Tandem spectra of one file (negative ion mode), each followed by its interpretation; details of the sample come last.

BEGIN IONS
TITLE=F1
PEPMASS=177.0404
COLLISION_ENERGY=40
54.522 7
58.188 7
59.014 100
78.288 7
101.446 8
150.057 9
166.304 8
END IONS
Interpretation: Tentative composition C6H9O6-. This ion alone may not settle the call. Retention 58 s.
Assigned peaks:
59.014 C2H3O2- loss of C4H6O4

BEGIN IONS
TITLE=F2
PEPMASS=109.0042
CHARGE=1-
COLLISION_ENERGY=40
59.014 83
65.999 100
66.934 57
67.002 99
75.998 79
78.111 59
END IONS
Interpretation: Tentative composition C4HN2O2-. Much of the strong signal is not assigned to this ion. Retention 64 s.

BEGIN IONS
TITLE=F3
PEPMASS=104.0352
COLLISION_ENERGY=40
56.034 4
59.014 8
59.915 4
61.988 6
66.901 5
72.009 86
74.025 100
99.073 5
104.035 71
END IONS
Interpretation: [M-H]- of C3H7NO3; a weak lead is SERINE, NC(CO)C(=O)O or something close to it. Class: Carboxylic acids and derivatives. Retention 66 s.
Assigned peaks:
104.035 C3H6NO3- precursor
74.025 C2H4NO2- loss of CH2O
72.009 C2H2NO2- loss of CH4O
59.014 C2H3O2- loss of CH3NO
Structure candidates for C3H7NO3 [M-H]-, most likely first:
SERINE, NC(CO)C(=O)O (0.44)
other (0.56)

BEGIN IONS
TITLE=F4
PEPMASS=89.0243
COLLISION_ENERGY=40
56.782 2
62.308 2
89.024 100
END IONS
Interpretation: Tentative composition C3H5O3-. A better scan would help confirm this. Retention 72 s.

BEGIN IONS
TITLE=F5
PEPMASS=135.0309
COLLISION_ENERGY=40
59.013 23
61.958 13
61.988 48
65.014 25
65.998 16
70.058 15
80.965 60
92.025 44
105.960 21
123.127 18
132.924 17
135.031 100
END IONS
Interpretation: Precursor loses HNCO to 92.025. By mass alone: 92.025 C4H2N3-, 59.013 C2H3O2-. Formula: undetermined. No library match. The spectrum may be mixed. Retention 94 s.

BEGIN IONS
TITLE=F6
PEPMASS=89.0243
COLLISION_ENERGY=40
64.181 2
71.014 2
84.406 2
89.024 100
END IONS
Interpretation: Tentative composition C3H5O3-. A better scan would help confirm this. Retention 95 s.

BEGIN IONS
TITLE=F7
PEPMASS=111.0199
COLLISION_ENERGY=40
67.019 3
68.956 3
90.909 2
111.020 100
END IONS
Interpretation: Tentative composition C4H3N2O2-. Retention 100 s.

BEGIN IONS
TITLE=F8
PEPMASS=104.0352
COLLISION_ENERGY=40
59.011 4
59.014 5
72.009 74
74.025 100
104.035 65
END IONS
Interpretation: [M-H]- of C3H7NO3; a weak lead is SERINE, NC(CO)C(=O)O or something close to it. Class: Carboxylic acids and derivatives. Retention 101 s.
Assigned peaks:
104.035 C3H6NO3- precursor
74.025 C2H4NO2- loss of CH2O
72.009 C2H2NO2- loss of CH4O
59.014 C2H3O2- loss of CH3NO
Structure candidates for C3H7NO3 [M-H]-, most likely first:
SERINE, NC(CO)C(=O)O (0.44)
other (0.56)

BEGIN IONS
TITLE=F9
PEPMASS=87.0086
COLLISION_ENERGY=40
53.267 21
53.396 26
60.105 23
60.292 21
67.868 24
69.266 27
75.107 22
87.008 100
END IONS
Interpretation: Ion formula C3H3O3-; adduct and structure open. This ion alone may not settle the call. Retention 114 s.

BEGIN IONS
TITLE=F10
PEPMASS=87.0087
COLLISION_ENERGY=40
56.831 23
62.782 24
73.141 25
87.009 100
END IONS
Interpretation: Ion formula C3H3O3-; adduct and structure open. This ion alone may not settle the call. Retention 137 s.

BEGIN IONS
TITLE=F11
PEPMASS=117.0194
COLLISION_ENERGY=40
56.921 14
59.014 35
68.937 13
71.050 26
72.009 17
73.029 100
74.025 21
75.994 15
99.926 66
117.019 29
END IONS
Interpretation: Ion formula C4H5O4-; adduct and structure open. A better scan would help confirm this. The spectrum may be mixed. Retention 139 s.

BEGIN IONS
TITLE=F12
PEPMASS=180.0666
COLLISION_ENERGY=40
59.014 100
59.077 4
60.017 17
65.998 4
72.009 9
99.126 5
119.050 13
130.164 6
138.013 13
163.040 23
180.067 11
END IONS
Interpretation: By mass alone: 119.050 C8H7O-, 72.009 C2H2NO2-, 59.014 C2H3O2-. Formula: undetermined. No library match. The spectrum may be mixed. Retention 139 s.

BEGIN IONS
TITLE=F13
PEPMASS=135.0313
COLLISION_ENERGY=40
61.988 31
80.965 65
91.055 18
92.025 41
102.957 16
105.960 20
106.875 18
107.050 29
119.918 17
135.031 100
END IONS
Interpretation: Precursor loses HNCO to 92.025. By mass alone: 92.025 C4H2N3-. Formula: undetermined. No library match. The spectrum may be mixed. Retention 139 s.

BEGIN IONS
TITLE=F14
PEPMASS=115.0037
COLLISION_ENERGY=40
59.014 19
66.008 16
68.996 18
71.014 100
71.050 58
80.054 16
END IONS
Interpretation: Ion formula C4H3O4-; adduct and structure open. A better scan would help confirm this. The spectrum may be mixed. Retention 151 s.
Assigned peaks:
71.014 C3H3O2- loss of CO2
59.014 C2H3O2- loss of C2O2

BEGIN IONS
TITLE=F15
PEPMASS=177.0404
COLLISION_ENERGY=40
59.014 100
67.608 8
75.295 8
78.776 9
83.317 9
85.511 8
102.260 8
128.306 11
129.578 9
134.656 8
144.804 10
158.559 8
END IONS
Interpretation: Ion formula C6H9O6-; adduct and structure open. This ion alone may not settle the call. Retention 153 s.
Assigned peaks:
59.014 C2H3O2- loss of C4H6O4

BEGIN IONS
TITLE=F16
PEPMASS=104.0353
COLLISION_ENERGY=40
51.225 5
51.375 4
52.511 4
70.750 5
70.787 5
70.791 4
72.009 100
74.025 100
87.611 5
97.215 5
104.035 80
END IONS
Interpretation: [M-H]- of C3H7NO3; a weak lead is SERINE, NC(CO)C(=O)O or something close to it. Class: Carboxylic acids and derivatives. Retention 173 s.
Assigned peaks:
104.035 C3H6NO3- precursor
74.025 C2H4NO2- loss of CH2O
72.009 C2H2NO2- loss of CH4O
Structure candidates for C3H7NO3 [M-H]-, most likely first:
SERINE, NC(CO)C(=O)O (0.44)
other (0.56)

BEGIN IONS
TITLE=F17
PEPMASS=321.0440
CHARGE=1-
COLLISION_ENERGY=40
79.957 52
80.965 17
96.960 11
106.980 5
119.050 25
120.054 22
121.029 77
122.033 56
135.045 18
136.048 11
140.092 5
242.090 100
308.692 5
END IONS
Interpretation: C15H13O6S-; most likely C15H14O6S as [M-H]-. No structure assigned. Retention 175 s.
Assigned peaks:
135.045 C8H7O2- loss of C7H6O4S
121.029 C7H5O2-
119.050 C8H7O-
106.980 C2H3O3S-
96.960 HO4S-
80.965 HO3S-
Structure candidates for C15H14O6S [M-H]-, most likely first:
O=S(=O)(O)Oc1ccc(C2COc3cc(O)ccc3C2)cc1 (0.27)
O=S(=O)(O)Oc1ccc2c(c1)OCC(c1ccc(O)cc1)C2 (in silico) (0.06)
other (0.67)

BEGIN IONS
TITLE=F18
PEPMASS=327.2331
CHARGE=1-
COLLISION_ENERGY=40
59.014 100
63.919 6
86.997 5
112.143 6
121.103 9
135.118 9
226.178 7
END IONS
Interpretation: Tentatively the lipid FA 22:6 (C22H32O2, [M-H]-). Retention 183 s.
Assigned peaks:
135.118 C10H15- loss of C12H16O2
121.103 C9H13-
59.014 C2H3O2-

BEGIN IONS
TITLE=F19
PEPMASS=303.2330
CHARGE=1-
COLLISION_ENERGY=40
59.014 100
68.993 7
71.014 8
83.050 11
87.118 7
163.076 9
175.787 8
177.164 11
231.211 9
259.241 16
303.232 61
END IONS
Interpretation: C20H31O2-; most likely C20H32O2 as [M-H]-. No structure assigned. Class: Fatty Acyls. Retention 183 s.
Assigned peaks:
303.232 C20H31O2- precursor
231.211 C17H27- loss of C3H4O2
177.164 C13H21- loss of C7H10O2
163.076 C10H11O2- loss of C10H20
87.118 C6H15-
83.050 C5H7O-
71.014 C3H3O2-
59.014 C2H3O2-

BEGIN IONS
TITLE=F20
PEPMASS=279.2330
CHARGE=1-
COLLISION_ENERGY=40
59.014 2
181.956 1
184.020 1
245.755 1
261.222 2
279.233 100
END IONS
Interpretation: C18H31O2-; most likely C18H32O2 as [M-H]-. No structure assigned. Retention 185 s.
Assigned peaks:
279.233 C18H31O2- precursor
261.222 C18H29O- loss of H2O
59.014 C2H3O2-

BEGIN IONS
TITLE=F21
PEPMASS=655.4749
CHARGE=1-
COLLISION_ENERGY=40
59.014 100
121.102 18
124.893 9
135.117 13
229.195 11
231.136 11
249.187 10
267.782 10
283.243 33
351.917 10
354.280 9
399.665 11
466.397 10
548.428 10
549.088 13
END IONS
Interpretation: Tentatively the lipid FA 22:6 (C22H32O2, [2M-H]-). This ion alone may not settle the call. Retention 186 s.
Assigned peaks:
283.243 C21H31-
249.187 C16H25O2-
229.195 C17H25-
135.117 C10H15-
121.102 C9H13-
59.014 C2H3O2-

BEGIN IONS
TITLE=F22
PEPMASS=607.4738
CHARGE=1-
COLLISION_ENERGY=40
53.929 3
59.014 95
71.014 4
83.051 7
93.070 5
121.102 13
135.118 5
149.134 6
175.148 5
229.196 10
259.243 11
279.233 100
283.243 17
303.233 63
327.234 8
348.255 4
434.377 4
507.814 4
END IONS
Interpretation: The ion at 303.233 would be the monomer if this is a proton-bound dimer. Tentative formulas, best first: C40H63O4- (80% of fragment height). The first would be C40H64O4 as [M-H]-. Under C40H63O4-: assigned ions: 303.233 C20H31O2-, 283.243 C21H31-, 279.233 C18H31O2-, 259.243 C19H31-, 229.196 C17H25-, 175.148 C13H19-, 149.134 C11H17-, 135.118 C10H15-, 121.102 C9H13-, 93.070 C7H9-, 83.051 C5H7O-, 71.014 C3H3O2-, 59.014 C2H3O2-. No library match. Retention 188 s.

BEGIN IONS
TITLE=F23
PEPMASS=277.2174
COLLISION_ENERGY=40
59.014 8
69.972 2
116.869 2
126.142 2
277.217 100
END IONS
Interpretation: C18H29O2-; most likely C18H30O2 as [M-H]-. No structure assigned. Retention 189 s.
Assigned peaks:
277.217 C18H29O2- precursor
59.014 C2H3O2-

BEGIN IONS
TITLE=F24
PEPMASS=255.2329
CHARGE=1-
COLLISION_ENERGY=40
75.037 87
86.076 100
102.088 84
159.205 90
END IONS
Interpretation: Tentative composition C16H31O2-. Much of the strong signal is not assigned to this ion. Retention 189 s.

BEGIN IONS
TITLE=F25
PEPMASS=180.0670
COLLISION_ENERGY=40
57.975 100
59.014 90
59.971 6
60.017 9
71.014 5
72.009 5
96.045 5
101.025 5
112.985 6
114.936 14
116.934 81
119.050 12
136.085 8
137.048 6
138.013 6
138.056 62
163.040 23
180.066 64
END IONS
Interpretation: Precursor loses NH3 to 163.040, C2H2O to 138.056. By mass alone: 138.056 C7H8NO2-, 119.050 C8H7O-, 101.025 C4H5O3-, 72.009 C2H2NO2-, 59.014 C2H3O2-. Formula: undetermined. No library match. Retention 194 s.

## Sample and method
Species named by the depositors: Homo sapiens
MS platform: Thermo Q Exactive Plus Orbitrap
Run details: material: Brain; chromatography: HILIC; Water''s Xbridge amide (100 x 3mm, 3.5 um)
Dataset: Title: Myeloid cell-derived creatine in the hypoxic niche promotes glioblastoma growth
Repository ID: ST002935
